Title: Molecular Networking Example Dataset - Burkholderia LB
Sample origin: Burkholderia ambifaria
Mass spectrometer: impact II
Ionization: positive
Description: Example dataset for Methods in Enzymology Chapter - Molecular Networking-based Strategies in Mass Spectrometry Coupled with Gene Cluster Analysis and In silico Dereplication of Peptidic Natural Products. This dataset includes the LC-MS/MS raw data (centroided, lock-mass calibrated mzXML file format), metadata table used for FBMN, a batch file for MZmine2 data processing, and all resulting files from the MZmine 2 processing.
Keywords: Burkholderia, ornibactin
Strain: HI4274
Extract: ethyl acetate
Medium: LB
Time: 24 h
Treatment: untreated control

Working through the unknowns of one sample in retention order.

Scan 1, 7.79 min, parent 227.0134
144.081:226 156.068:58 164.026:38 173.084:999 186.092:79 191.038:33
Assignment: Tentative composition C10H9Cl2N2+. The call may need more than this one scan. Much of the strong signal is not assigned to this ion.

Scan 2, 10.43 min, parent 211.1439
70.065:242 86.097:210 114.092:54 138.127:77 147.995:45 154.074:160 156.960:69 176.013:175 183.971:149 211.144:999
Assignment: Tentatively Cyclo(proline-leucine), CC(C)CC1NC(=O)C2CCCN2C1=O or a related isomer (C11H18N2O2, [M+H]+). Likely class: Carboxylic acids and derivatives.
Candidates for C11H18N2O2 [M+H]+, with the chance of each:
Cyclo(proline-leucine), CC(C)CC1NC(=O)C2CCCN2C1=O, p=0.55
CCCCC1NC(=O)C2CCCN2C1=O, p=0.04
not listed, p=0.41
Annotated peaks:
211.144 C11H19N2O2+ (precursor)
154.074 C7H10N2O2+•
138.127 C9H16N+ (loss of C2H3NO2)
114.092 C6H12NO+ (loss of C5H7NO)
86.097 C5H12N+ (loss of C6H7NO2)
70.065 C4H8N+ (loss of C7H11NO2)

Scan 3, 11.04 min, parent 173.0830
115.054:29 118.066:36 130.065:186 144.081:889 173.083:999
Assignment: Fragments with one fitting formula: 144.081 C10H10N+, 130.065 C9H8N+. Formula: undetermined. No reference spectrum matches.

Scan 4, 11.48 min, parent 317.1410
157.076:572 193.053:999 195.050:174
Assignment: Tentative composition C18H22ClN2O+. Likely class: Quinolines and derivatives.
Annotated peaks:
193.053 C10H10ClN2+ (loss of C8H12O)
157.076 C10H9N2+ (loss of C8H13ClO)

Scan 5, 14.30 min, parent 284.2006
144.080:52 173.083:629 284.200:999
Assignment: C19H26NO+; most likely C19H25NO as [M+H]+. No structure assigned. Likely class: Quinolines and derivatives.
Annotated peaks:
284.200 C19H26NO+ (precursor)
173.083 C11H11NO+•
144.080 C10H10N+ (loss of C9H16O)
